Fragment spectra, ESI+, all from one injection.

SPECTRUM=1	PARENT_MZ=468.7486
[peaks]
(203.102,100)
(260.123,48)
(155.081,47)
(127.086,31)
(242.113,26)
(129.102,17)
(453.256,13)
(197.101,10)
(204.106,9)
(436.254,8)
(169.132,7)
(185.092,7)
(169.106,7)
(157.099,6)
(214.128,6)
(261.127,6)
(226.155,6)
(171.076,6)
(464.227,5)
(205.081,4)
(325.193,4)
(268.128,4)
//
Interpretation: Fragments with one fitting formula: 171.076 C7H11N2O3+, 155.081 C7H11N2O2+, 127.086 C6H11N2O+. No confident formula. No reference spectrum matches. Observed at 213 s.

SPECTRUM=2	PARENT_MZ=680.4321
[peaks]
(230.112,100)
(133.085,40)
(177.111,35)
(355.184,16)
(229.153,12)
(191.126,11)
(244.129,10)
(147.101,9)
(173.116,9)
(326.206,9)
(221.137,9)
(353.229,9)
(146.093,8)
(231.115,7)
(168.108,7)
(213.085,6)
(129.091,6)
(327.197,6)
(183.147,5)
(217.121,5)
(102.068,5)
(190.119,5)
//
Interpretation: Fragments with one fitting formula: 147.101 C7H15O3+, 133.085 C6H13O3+, 129.091 C7H13O2+. Possible markers: 133.085 (polyethylene glycol unit). No confident formula. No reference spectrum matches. Observed at 413 s.

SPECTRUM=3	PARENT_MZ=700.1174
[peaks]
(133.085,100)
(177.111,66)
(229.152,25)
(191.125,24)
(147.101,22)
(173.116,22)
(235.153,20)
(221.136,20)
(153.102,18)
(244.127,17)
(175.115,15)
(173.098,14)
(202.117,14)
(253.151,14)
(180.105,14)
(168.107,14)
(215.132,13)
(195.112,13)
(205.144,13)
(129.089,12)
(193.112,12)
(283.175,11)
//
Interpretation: Fragments with one fitting formula: 153.102 C8H13N2O+. Candidate ion formulas, none certain: C36H20F2N7O5S+, score 0.19. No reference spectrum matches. Observed at 421 s.

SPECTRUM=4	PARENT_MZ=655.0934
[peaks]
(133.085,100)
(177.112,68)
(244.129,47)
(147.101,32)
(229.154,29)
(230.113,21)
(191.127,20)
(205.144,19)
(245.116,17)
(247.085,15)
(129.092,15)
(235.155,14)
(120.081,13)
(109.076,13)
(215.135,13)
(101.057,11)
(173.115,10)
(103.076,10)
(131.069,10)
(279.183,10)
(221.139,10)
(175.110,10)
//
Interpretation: Fragments with one fitting formula: 129.092 C7H13O2+, 120.081 C8H10N+, 109.076 C6H9N2+. No confident formula. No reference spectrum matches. Observed at 433 s.

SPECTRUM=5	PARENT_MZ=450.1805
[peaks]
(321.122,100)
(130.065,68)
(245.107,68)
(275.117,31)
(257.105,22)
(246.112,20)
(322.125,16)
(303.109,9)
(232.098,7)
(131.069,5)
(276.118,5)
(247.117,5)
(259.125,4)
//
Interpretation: Fragments with one fitting formula: 130.065 C9H8N+. Possible markers: 130.065 (indole methylene). Candidate ion formulas, none certain: C23H29N3NaO3S+, score 0.09. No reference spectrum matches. Observed at 494 s.

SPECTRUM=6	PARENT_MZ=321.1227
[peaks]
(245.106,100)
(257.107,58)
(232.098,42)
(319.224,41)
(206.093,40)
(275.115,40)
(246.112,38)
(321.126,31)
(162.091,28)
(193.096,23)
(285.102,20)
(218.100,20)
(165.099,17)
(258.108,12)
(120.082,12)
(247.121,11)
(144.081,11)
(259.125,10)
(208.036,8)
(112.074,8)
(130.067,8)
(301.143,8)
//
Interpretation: Ion C19H17N2O3+, likely [M+H]+ of C19H16N2O3; structure open. Observed at 496 s.

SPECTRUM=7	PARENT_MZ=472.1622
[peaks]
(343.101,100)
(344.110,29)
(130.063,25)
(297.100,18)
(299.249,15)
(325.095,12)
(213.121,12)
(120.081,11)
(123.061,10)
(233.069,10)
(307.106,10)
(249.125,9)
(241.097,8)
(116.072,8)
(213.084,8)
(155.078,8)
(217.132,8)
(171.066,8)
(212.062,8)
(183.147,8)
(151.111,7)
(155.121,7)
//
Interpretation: Fragments with one fitting formula: 151.111 C10H15O+, 120.081 C8H10N+. No confident formula. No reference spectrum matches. Observed at 496 s.

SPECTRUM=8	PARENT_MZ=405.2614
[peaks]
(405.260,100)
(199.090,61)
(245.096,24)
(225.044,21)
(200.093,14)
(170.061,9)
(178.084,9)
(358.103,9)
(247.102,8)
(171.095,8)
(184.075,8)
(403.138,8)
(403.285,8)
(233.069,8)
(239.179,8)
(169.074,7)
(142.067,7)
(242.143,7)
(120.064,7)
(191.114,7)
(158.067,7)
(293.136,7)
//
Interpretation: No confident formula. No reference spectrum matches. Observed at 514 s.

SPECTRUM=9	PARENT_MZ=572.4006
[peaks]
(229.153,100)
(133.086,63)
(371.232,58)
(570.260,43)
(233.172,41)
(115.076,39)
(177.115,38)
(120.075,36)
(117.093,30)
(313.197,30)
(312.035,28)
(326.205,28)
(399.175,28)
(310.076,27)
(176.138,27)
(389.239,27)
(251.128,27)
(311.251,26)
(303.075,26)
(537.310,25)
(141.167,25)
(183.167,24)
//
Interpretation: Fragments with one fitting formula: 133.086 C6H13O3+, 115.076 C6H11O2+. Possible markers: 133.086 (polyethylene glycol unit). No confident formula. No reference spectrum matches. Observed at 580 s.

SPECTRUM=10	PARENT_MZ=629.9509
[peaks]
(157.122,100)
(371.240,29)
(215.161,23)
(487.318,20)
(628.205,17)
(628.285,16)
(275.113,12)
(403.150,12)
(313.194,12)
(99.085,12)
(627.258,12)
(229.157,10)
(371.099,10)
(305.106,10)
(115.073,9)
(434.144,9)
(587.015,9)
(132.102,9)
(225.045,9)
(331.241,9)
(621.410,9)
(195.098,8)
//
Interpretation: Fragments with one fitting formula: 157.122 C9H17O2+, 132.102 C6H14NO2+. No confident formula. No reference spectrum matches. Observed at 656 s.

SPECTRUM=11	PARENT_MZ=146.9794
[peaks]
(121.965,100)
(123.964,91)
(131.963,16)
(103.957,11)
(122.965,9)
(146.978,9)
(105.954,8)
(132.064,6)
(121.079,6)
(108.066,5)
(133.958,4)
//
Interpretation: Reads as inorganic or metal-containing ion. Estimated probability 0.80. Observed at 783 s.

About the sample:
Sample origin: Cutibacterium acnes
Instrument: maXis
Study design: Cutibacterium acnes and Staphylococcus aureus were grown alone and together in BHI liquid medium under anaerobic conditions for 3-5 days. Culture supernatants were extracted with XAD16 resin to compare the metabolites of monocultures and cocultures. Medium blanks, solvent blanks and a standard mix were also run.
Medium: BHI liquid medium
Method: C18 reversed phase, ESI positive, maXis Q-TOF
Treatment: monoculture
Setting: anaerobic culture
Material: culture supernatant XAD16 extract
Strain: KPA171202
Title: C.acnes and S.aureus BHI coculture Pos XAD
